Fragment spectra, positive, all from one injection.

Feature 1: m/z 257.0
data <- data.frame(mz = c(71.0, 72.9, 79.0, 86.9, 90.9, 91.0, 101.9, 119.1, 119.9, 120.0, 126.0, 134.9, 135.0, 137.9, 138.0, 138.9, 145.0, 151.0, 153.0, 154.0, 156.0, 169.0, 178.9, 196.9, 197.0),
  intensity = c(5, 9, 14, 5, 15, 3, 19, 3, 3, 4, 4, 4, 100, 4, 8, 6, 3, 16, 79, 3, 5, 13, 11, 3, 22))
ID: Reads as inorganic or metal-containing ion. (p = 0.80). Eluted at 128 s.

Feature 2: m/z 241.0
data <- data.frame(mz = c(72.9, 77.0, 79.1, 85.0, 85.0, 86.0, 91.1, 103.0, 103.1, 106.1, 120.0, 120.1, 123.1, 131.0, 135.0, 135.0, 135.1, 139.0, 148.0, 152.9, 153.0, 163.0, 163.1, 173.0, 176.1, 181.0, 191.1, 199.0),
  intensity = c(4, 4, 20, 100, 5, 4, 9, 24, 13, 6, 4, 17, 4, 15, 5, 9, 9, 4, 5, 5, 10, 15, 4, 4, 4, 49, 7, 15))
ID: Reads as inorganic or metal-containing ion. This scan alone may not settle the call. (p = 0.68). Eluted at 129 s.

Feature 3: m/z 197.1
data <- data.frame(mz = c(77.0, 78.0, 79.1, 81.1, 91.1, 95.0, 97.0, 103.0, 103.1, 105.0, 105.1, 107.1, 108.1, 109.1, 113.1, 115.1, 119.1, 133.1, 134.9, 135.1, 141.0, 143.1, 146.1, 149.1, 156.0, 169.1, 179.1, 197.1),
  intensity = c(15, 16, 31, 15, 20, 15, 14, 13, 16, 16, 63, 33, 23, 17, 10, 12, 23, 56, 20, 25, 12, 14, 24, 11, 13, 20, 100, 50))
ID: [M+H]+ of C11H16O3; best candidate, uncertain: Loliolide, CC1(C)CC(O)CC2(C)OC(=O)C=C12. (p = 0.56). Eluted at 143 s.
Structure candidates for C11H16O3 [M+H]+, most likely first: 56% Loliolide, CC1(C)CC(O)CC2(C)OC(=O)C=C12; 5% CC12C=CC(O)C(C)(C)C1CC(=O)O2; 39% other

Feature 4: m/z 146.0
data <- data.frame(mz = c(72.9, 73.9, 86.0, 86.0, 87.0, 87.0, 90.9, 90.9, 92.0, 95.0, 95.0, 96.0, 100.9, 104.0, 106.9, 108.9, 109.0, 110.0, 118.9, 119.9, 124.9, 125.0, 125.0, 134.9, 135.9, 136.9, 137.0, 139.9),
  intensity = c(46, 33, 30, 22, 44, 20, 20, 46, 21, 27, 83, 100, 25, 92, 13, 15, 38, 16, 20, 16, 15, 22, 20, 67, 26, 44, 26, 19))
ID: Reads as inorganic or metal-containing ion. This scan alone may not settle the call. (p = 0.72). Eluted at 149 s.

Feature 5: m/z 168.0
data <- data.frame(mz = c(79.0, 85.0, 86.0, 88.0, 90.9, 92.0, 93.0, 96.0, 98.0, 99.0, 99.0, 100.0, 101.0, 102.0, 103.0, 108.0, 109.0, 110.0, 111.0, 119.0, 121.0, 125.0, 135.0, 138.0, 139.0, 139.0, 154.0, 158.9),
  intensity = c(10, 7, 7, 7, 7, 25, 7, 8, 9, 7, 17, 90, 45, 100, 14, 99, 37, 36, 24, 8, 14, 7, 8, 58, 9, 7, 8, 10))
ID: Likely magnesium adduct ion: MgC5H8N2OS+. (p = 0.67). Eluted at 160 s.

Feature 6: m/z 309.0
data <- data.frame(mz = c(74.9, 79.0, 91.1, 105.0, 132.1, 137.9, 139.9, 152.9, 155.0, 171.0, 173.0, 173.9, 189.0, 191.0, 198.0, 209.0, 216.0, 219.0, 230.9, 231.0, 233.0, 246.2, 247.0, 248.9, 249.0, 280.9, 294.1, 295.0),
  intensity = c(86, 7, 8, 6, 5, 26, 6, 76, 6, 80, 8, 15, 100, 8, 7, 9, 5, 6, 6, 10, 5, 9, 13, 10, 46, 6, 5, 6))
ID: Reads as inorganic or metal-containing ion. (p = 0.80). Eluted at 161 s.

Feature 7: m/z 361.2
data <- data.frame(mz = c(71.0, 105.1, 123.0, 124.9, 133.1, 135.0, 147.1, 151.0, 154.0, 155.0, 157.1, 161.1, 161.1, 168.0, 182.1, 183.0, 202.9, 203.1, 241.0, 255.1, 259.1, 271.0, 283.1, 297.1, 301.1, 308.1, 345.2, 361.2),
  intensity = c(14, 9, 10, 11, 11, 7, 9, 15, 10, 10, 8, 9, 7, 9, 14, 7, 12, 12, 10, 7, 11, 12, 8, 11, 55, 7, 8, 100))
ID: Ion formula probably C20H25O6+. This scan alone may not settle the call. Eluted at 182 s.

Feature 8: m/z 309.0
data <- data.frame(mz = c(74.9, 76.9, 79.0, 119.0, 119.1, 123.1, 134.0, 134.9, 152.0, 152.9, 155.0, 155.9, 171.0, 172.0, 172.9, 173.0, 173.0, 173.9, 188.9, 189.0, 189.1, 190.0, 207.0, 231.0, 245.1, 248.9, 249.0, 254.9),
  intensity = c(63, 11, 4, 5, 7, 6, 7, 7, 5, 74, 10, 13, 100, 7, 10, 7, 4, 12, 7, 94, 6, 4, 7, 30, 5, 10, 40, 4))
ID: Reads as inorganic or metal-containing ion. (p = 0.80). Eluted at 185 s.

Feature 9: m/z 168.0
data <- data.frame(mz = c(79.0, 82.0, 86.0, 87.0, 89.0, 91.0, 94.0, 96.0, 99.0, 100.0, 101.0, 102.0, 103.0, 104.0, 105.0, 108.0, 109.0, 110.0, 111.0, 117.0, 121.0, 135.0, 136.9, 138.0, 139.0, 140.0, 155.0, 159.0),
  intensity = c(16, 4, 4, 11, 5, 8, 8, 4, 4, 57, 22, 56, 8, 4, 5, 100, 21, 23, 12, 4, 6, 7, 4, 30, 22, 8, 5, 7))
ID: Likely magnesium adduct ion: MgC5H8N2OS+. (p = 0.67). Eluted at 185 s.

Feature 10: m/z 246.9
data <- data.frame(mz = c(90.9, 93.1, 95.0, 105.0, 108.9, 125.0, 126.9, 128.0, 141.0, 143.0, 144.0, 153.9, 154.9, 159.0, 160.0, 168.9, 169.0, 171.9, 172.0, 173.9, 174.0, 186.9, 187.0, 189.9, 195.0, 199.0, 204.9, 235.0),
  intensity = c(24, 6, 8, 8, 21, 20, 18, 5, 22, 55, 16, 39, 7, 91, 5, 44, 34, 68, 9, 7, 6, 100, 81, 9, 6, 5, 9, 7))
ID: Reads as inorganic or metal-containing ion. This scan alone may not settle the call. (p = 0.77). Eluted at 189 s.

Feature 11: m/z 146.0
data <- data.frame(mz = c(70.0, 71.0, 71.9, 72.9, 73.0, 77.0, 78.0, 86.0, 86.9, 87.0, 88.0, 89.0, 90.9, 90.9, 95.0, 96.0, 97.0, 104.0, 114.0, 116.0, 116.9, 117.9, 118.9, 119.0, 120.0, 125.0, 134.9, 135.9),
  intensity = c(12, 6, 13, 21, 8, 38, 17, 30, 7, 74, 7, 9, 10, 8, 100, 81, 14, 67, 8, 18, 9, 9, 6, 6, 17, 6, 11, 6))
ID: Reads as inorganic or metal-containing ion. This scan alone may not settle the call. (p = 0.73). Eluted at 191 s.

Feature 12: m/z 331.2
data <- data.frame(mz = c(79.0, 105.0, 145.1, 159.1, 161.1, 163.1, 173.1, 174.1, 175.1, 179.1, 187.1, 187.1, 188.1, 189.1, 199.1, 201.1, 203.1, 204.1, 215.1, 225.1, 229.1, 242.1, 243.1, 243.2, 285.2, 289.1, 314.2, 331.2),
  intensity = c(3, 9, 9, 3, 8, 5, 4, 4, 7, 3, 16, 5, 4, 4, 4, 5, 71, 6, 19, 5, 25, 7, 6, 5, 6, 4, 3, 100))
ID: C20H27O4+; most likely C20H26O4 as [M+H]+. No structure assigned. Class: Prenol lipids. (p = 0.77). Eluted at 191 s.
Structure candidates for C20H26O4 [M+H]+, most likely first: 22% CC(C)c1cc2c(cc1O)C(=O)CC1C(C)(C(=O)O)CCCC21C; 9% Carnosol, CC(C)c1cc2c(c(O)c1O)C13CCCC(C)(C)C1CC2OC3=O; 4% CC(C)c1c(O)ccc2c1C(=O)CC1C(C)(C(=O)O)CCCC21C; 65% other

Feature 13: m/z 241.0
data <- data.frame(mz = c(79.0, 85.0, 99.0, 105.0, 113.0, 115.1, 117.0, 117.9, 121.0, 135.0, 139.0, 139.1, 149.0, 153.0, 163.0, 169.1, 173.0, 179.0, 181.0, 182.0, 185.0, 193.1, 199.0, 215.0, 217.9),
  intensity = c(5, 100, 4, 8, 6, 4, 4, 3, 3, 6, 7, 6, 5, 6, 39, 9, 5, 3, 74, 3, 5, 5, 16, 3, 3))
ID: Reads as inorganic or metal-containing ion. (p = 0.80). Eluted at 194 s.

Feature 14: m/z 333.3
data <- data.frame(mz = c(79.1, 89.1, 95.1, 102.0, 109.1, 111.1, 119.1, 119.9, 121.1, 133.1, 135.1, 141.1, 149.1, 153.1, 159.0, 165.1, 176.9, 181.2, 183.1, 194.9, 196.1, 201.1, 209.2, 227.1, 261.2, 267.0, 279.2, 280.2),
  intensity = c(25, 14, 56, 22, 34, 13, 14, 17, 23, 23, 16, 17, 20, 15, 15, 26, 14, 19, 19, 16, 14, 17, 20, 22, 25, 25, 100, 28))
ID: Ion formula probably C18H37O5+. This scan alone may not settle the call. Eluted at 196 s.

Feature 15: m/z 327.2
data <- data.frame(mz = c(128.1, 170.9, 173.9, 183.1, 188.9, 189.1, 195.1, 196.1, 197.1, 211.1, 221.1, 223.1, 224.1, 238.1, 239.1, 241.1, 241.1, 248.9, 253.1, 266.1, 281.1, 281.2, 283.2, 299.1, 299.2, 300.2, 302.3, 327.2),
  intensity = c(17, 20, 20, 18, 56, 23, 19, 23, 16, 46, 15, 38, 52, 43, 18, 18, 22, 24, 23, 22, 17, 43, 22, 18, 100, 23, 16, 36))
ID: Ion formula probably C20H23O4+. Eluted at 205 s.

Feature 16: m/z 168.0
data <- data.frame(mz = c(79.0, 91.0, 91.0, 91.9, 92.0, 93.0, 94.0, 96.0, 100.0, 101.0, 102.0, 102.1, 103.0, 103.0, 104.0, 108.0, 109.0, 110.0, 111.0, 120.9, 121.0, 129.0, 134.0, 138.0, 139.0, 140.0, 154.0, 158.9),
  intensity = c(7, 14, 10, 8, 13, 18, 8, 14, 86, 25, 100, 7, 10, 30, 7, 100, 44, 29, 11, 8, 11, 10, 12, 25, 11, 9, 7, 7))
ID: Likely magnesium adduct ion: MgC5H8N2OS+. (p = 0.67). Eluted at 208 s.

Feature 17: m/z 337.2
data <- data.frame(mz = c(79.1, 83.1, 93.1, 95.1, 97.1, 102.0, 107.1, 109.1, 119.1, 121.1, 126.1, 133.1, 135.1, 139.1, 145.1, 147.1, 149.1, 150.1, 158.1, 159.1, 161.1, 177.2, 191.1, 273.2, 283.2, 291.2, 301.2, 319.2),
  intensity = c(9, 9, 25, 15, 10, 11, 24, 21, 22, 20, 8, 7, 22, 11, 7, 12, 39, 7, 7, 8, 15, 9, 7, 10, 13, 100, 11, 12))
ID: C20H33O4+; most likely C20H32O4 as [M+H]+. No structure assigned. (p = 0.80). Eluted at 215 s.

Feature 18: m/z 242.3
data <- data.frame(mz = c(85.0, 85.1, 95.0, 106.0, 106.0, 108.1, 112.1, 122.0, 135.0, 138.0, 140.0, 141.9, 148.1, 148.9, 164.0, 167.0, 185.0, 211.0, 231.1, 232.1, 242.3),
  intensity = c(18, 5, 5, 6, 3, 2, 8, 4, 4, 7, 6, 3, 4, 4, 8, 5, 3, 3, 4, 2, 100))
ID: Ion formula probably C16H36N+. This scan alone may not settle the call. Eluted at 228 s.

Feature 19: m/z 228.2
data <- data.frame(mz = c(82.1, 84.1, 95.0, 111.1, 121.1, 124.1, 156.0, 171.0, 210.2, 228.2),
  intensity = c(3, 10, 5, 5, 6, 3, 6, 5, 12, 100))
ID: Ion formula probably C14H30NO+. This scan alone may not settle the call. Eluted at 276 s.

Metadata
Instrument: Maxis II HD Bruker q-TOF
Run type: standard
Title: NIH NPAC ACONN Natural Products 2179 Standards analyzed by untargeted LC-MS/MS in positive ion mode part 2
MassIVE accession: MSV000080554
